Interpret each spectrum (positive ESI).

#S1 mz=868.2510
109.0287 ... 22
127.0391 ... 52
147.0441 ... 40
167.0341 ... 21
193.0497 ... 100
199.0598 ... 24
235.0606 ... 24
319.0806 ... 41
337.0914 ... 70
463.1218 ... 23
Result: Low-mass fragments fit 109.0287 C6H5O2+. Retention 5.2 min.

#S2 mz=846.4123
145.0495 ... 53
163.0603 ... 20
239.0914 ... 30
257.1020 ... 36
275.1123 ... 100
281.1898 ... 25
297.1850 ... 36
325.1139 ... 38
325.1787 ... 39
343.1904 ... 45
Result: Ion C40H64NO18+, likely [M+NH4]+ of C40H60O18; structure open. Retention 5.2 min.
Assigned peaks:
- m/z 163.0603 C6H11O5+
- m/z 239.0914 C12H15O5+
- m/z 257.1020 C12H17O6+
- m/z 275.1123 C12H19O7+
- m/z 281.1898 C20H25O+
- m/z 297.1850 C20H25O2+
- m/z 325.1139 C12H21O10+
- m/z 325.1787 C21H25O3+
- m/z 343.1904 C21H27O4+
Ranked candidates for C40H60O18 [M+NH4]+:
- COC1CC(OC2CCC3(C)C(=CCC4C(=O)OC5COC6(C)OC=C(CCC43)C56)C2)OC(C)C1OC1OC(COC2OC(CO)C(O)C(O)C2O)C(O)C(O)C1O (0.14)
- none of these (0.86)

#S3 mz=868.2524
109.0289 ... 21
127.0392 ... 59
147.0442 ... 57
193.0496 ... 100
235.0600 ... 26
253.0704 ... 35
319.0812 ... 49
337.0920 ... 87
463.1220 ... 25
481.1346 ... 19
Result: Low-mass fragments fit 109.0289 C6H5O2+. Retention 5.2 min.

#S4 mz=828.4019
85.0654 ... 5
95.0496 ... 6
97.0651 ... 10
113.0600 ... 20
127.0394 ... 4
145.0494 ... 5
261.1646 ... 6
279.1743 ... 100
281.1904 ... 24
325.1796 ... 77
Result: Best ion formula, uncertain: C40H62NO17+. This ion alone may not settle the call. Retention 5.3 min.
Assigned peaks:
- m/z 85.0654 C5H9O+
- m/z 95.0496 C6H7O+
- m/z 97.0651 C6H9O+
- m/z 113.0600 C6H9O2+
- m/z 261.1646 C20H21+
- m/z 279.1743 C20H23O+
- m/z 281.1904 C20H25O+
- m/z 325.1796 C21H25O3+

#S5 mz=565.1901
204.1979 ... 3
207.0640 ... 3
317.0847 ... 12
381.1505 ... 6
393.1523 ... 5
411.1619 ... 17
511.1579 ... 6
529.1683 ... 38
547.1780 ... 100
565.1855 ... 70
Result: Neutral losses: H2O to 547.1780, 2 H2O to 529.1683. Retention 5.3 min.

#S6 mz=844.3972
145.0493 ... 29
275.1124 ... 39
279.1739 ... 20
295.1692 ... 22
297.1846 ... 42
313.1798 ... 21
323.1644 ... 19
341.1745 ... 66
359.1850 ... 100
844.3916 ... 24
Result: Best ion formula, uncertain: C40H62NO18+. Retention 5.3 min.
Assigned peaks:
- m/z 275.1124 C12H19O7+
- m/z 279.1739 C20H23O+
- m/z 295.1692 C20H23O2+
- m/z 297.1846 C20H25O2+
- m/z 313.1798 C20H25O3+
- m/z 323.1644 C21H23O3+
- m/z 341.1745 C21H25O4+
- m/z 359.1850 C21H27O5+
- m/z 844.3916 C40H62NO18+ precursor

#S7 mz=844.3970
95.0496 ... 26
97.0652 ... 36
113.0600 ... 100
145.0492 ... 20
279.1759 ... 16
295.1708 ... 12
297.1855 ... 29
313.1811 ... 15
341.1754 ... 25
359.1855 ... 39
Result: Ion C40H62NO18+, likely [M+NH4]+ of C40H58O18; structure open. Retention 5.3 min.
Assigned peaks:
- m/z 95.0496 C6H7O+
- m/z 97.0652 C6H9O+
- m/z 113.0600 C6H9O2+
- m/z 279.1759 C20H23O+
- m/z 295.1708 C20H23O2+
- m/z 297.1855 C20H25O2+
- m/z 313.1811 C20H25O3+
- m/z 341.1754 C21H25O4+
- m/z 359.1855 C21H27O5+

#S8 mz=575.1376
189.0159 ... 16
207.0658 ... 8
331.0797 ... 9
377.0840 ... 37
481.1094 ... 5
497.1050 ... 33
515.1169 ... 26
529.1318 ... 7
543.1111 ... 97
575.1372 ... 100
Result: Ion C25H28NaO14+, likely [M+Na]+ of C25H28O14; structure open. Retention 5.3 min.
Assigned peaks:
- m/z 189.0159 C8H6NaO4+
- m/z 207.0658 C11H11O4+
- m/z 331.0797 C15H16NaO7+
- m/z 377.0840 C16H18NaO9+
- m/z 481.1094 C23H22NaO10+ (loss of C2H6O4)
- m/z 497.1050 C23H22NaO11+ (loss of C2H6O3)
- m/z 515.1169 C23H24NaO12+ (loss of C2H4O2)
- m/z 529.1318 C24H26NaO12+ (loss of CH2O2)
- m/z 543.1111 C24H24NaO13+ (loss of CH4O)
- m/z 575.1372 C25H28NaO14+ precursor

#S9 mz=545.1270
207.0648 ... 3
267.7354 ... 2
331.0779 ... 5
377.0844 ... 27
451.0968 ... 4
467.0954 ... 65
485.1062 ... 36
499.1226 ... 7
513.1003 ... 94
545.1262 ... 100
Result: Best ion formula, uncertain: C24H26NaO13+. Retention 5.4 min.
Assigned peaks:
- m/z 331.0779 C15H16NaO7+
- m/z 377.0844 C16H18NaO9+
- m/z 485.1062 C22H22NaO11+ (loss of C2H4O2)
- m/z 499.1226 C23H24NaO11+ (loss of CH2O2)
- m/z 513.1003 C23H22NaO12+ (loss of CH4O)
- m/z 545.1262 C24H26NaO13+ precursor

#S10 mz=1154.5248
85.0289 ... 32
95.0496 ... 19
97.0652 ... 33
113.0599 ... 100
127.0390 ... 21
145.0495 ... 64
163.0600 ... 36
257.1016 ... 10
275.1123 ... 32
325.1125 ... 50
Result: Low-mass fragments fit 113.0599 C6H9O2+, 97.0652 C6H9O+, 95.0496 C6H7O+, 85.0289 C4H5O2+. Retention 5.4 min.

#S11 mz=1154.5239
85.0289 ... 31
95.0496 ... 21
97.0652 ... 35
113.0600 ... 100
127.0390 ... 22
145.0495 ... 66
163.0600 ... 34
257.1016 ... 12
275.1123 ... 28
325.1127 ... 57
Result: Low-mass fragments fit 113.0600 C6H9O2+, 97.0652 C6H9O+, 95.0496 C6H7O+, 85.0289 C4H5O2+. Retention 5.4 min.

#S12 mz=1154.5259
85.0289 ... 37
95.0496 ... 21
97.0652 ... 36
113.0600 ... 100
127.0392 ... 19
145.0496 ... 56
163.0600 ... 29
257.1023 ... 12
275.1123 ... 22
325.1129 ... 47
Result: Low-mass fragments fit 113.0600 C6H9O2+, 97.0652 C6H9O+, 95.0496 C6H7O+, 85.0289 C4H5O2+. Retention 5.4 min.

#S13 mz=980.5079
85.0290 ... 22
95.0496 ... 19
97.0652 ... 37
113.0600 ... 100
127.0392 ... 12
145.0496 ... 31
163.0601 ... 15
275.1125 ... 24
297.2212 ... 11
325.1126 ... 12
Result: Best ion formula, uncertain: C46H78NO21+. Retention 5.5 min.
Assigned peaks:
- m/z 85.0290 C4H5O2+
- m/z 95.0496 C6H7O+
- m/z 97.0652 C6H9O+
- m/z 113.0600 C6H9O2+
- m/z 163.0601 C6H11O5+
- m/z 275.1125 C12H19O7+
- m/z 297.2212 C21H29O+
- m/z 325.1126 C12H21O10+

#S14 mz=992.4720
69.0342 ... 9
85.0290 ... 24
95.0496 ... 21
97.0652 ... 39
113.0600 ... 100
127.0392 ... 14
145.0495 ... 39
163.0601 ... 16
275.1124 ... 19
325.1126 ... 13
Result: Best ion formula, uncertain: C46H74NO22+. Retention 5.5 min.
Assigned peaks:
- m/z 69.0342 C4H5O+
- m/z 85.0290 C4H5O2+
- m/z 95.0496 C6H7O+
- m/z 97.0652 C6H9O+
- m/z 113.0600 C6H9O2+
- m/z 163.0601 C6H11O5+
- m/z 275.1124 C12H19O7+
- m/z 325.1126 C12H21O10+

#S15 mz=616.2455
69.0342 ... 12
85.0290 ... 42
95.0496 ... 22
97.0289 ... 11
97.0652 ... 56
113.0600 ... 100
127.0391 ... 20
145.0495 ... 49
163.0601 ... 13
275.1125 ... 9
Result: Best ion formula, uncertain: C24H42NO17+. This ion alone may not settle the call. Retention 5.5 min.
Assigned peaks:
- m/z 69.0342 C4H5O+
- m/z 85.0290 C4H5O2+
- m/z 95.0496 C6H7O+
- m/z 97.0289 C5H5O2+
- m/z 97.0652 C6H9O+
- m/z 113.0600 C6H9O2+
- m/z 163.0601 C6H11O5+
- m/z 275.1125 C12H19O7+

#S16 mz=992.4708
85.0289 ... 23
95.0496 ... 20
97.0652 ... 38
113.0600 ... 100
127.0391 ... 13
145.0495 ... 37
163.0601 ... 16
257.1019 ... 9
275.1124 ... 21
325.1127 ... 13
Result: Best ion formula, uncertain: C46H74NO22+. Retention 5.5 min.
Assigned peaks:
- m/z 85.0289 C4H5O2+
- m/z 95.0496 C6H7O+
- m/z 97.0652 C6H9O+
- m/z 113.0600 C6H9O2+
- m/z 163.0601 C6H11O5+
- m/z 257.1019 C12H17O6+
- m/z 275.1124 C12H19O7+
- m/z 325.1127 C12H21O10+

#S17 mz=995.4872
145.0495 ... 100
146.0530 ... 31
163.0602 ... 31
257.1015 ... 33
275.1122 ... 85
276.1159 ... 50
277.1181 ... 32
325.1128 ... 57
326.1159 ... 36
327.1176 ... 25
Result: Ion C48H76NaO20+, likely [M+Na]+ of C48H76O20; structure open. A better scan would help confirm this. Retention 5.5 min.
Assigned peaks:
- m/z 163.0602 C6H11O5+
- m/z 257.1015 C12H17O6+
- m/z 275.1122 C12H19O7+
- m/z 276.1159 C19H16O2+•
- m/z 325.1128 C12H21O10+
- m/z 326.1159 C19H18O5+•
- m/z 327.1176 C26H15+
Ranked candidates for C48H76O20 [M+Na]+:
- CC1OC(OC2C(O)C(OC3C(O)CC4(C)C(CCC5(C)C4CC=C4C6CC(C)(C)CCC6(C(=O)OC6OC(CO)C(O)C(O)C6O)CCC45C)C3(C)CO)OC(C(=O)O)C2O)C(O)C(O)C1O (0.19)
- CC1OC(OC2C(C(=O)O)OC(OC3C(O)CC4(C)C(CCC5(C)C4CC=C4C6CC(C)(C)CCC6(C(=O)OC6OC(CO)C(O)C(O)C6O)CCC45C)C3(C)CO)C(O)C2O)C(O)C(O)C1O (0.09)
- none of these (0.72)

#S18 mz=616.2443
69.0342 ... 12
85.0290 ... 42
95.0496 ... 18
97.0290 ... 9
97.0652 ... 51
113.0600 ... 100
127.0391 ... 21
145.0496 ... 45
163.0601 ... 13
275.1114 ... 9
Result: Best ion formula, uncertain: C24H42NO17+. This ion alone may not settle the call. Retention 5.5 min.
Assigned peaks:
- m/z 69.0342 C4H5O+
- m/z 85.0290 C4H5O2+
- m/z 95.0496 C6H7O+
- m/z 97.0290 C5H5O2+
- m/z 97.0652 C6H9O+
- m/z 113.0600 C6H9O2+
- m/z 163.0601 C6H11O5+
- m/z 275.1114 C12H19O7+

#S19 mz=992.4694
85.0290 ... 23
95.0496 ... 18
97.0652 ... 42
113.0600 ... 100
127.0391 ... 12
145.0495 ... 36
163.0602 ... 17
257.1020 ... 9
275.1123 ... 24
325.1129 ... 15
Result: Best ion formula, uncertain: C46H74NO22+. Retention 5.5 min.
Assigned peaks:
- m/z 85.0290 C4H5O2+
- m/z 95.0496 C6H7O+
- m/z 97.0652 C6H9O+
- m/z 113.0600 C6H9O2+
- m/z 163.0602 C6H11O5+
- m/z 257.1020 C12H17O6+
- m/z 275.1123 C12H19O7+
- m/z 325.1129 C12H21O10+

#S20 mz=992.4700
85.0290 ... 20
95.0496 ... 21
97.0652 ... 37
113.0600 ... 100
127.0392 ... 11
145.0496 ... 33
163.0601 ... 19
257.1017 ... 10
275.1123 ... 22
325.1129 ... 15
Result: Best ion formula, uncertain: C46H74NO22+. Retention 5.6 min.
Assigned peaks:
- m/z 85.0290 C4H5O2+
- m/z 95.0496 C6H7O+
- m/z 97.0652 C6H9O+
- m/z 113.0600 C6H9O2+
- m/z 163.0601 C6H11O5+
- m/z 257.1017 C12H17O6+
- m/z 275.1123 C12H19O7+
- m/z 325.1129 C12H21O10+

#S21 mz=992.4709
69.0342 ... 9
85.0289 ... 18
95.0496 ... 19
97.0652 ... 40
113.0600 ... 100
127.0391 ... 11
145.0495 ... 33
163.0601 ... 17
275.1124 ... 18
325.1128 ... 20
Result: Best ion formula, uncertain: C46H74NO22+. Retention 5.6 min.
Assigned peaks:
- m/z 69.0342 C4H5O+
- m/z 85.0289 C4H5O2+
- m/z 95.0496 C6H7O+
- m/z 97.0652 C6H9O+
- m/z 113.0600 C6H9O2+
- m/z 163.0601 C6H11O5+
- m/z 275.1124 C12H19O7+
- m/z 325.1128 C12H21O10+

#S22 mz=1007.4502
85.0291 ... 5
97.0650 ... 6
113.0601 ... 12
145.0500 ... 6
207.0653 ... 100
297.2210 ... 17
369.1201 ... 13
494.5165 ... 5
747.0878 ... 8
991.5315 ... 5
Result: Ion C50H71O21+, likely [M+H]+ of C50H70O21; structure open. Retention 5.6 min.
Assigned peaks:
- m/z 85.0291 C4H5O2+
- m/z 97.0650 C6H9O+
- m/z 113.0601 C6H9O2+
- m/z 207.0653 C11H11O4+
- m/z 297.2210 C21H29O+
- m/z 369.1201 C17H21O9+

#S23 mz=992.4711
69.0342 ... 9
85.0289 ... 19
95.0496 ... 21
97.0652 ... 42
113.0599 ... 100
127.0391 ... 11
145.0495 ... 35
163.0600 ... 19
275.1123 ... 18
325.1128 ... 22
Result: Best ion formula, uncertain: C46H74NO22+. Retention 5.6 min.
Assigned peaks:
- m/z 69.0342 C4H5O+
- m/z 85.0289 C4H5O2+
- m/z 95.0496 C6H7O+
- m/z 97.0652 C6H9O+
- m/z 113.0599 C6H9O2+
- m/z 163.0600 C6H11O5+
- m/z 275.1123 C12H19O7+
- m/z 325.1128 C12H21O10+

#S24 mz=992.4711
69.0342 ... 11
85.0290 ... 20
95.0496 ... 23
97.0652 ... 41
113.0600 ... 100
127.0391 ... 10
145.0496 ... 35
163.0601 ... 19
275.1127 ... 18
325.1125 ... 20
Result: Best ion formula, uncertain: C46H74NO22+. Retention 5.6 min.
Assigned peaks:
- m/z 69.0342 C4H5O+
- m/z 85.0290 C4H5O2+
- m/z 95.0496 C6H7O+
- m/z 97.0652 C6H9O+
- m/z 113.0600 C6H9O2+
- m/z 163.0601 C6H11O5+
- m/z 275.1127 C12H19O7+
- m/z 325.1125 C12H21O10+

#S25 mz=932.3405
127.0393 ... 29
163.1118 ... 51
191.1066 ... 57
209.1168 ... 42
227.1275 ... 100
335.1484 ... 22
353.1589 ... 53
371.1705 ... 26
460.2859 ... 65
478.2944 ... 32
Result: No annotation. Retention 5.6 min.

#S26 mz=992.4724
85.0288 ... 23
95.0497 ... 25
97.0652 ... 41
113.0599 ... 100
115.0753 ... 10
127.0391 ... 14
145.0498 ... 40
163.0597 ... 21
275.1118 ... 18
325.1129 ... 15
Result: Best ion formula, uncertain: C46H74NO22+. Retention 5.7 min.
Assigned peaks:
- m/z 85.0288 C4H5O2+
- m/z 95.0497 C6H7O+
- m/z 97.0652 C6H9O+
- m/z 113.0599 C6H9O2+
- m/z 115.0753 C6H11O2+
- m/z 163.0597 C6H11O5+
- m/z 275.1118 C12H19O7+
- m/z 325.1129 C12H21O10+

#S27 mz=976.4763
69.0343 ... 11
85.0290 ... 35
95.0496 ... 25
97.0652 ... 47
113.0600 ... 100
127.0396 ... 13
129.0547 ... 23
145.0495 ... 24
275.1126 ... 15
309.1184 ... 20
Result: Best ion formula, uncertain: C46H74NO21+. Retention 5.7 min.
Assigned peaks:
- m/z 69.0343 C4H5O+
- m/z 85.0290 C4H5O2+
- m/z 95.0496 C6H7O+
- m/z 97.0652 C6H9O+
- m/z 113.0600 C6H9O2+
- m/z 129.0547 C6H9O3+
- m/z 275.1126 C12H19O7+
- m/z 309.1184 C12H21O9+

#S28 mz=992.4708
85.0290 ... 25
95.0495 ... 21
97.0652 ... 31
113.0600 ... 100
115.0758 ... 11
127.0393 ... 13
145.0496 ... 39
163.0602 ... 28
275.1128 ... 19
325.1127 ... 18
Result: Best ion formula, uncertain: C46H74NO22+. Retention 5.7 min.
Assigned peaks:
- m/z 85.0290 C4H5O2+
- m/z 95.0495 C6H7O+
- m/z 97.0652 C6H9O+
- m/z 113.0600 C6H9O2+
- m/z 115.0758 C6H11O2+
- m/z 163.0602 C6H11O5+
- m/z 275.1128 C12H19O7+
- m/z 325.1127 C12H21O10+

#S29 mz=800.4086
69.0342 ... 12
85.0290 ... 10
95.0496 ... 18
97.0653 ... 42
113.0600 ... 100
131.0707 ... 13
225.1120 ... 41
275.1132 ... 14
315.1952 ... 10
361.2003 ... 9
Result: Best ion formula, uncertain: C39H62NO16+. Retention 5.7 min.
Assigned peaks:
- m/z 69.0342 C4H5O+
- m/z 85.0290 C4H5O2+
- m/z 95.0496 C6H7O+
- m/z 97.0653 C6H9O+
- m/z 113.0600 C6H9O2+
- m/z 131.0707 C6H11O3+
- m/z 225.1120 C12H17O4+
- m/z 275.1132 C12H19O7+
- m/z 315.1952 C20H27O3+
- m/z 361.2003 C21H29O5+
Ranked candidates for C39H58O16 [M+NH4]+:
- COC1CC(OC2CCC3(C)C(=CCC4C(=O)C(c5ccoc5C)CCC43)C2)OC(C)C1OC1OC(COC2OC(CO)C(O)C(O)C2O)C(O)C(O)C1O (0.12)
- none of these (0.88)

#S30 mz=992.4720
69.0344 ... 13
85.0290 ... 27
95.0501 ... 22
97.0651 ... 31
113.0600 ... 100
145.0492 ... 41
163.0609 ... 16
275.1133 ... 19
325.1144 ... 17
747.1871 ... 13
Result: Best ion formula, uncertain: C46H74NO22+. Retention 5.7 min.
Assigned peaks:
- m/z 69.0344 C4H5O+
- m/z 85.0290 C4H5O2+
- m/z 95.0501 C6H7O+
- m/z 97.0651 C6H9O+
- m/z 113.0600 C6H9O2+
- m/z 163.0609 C6H11O5+
- m/z 275.1133 C12H19O7+
- m/z 325.1144 C12H21O10+

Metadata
Sample origin: Huernia zebrina
Mass spectrometer: Orbitrap Fusion
Study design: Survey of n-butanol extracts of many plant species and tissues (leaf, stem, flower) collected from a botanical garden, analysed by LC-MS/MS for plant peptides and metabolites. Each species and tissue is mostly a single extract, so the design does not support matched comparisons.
Material: leaf
Setting: botanical garden, adult live plants
Study: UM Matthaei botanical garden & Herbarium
Tags: Plant peptides
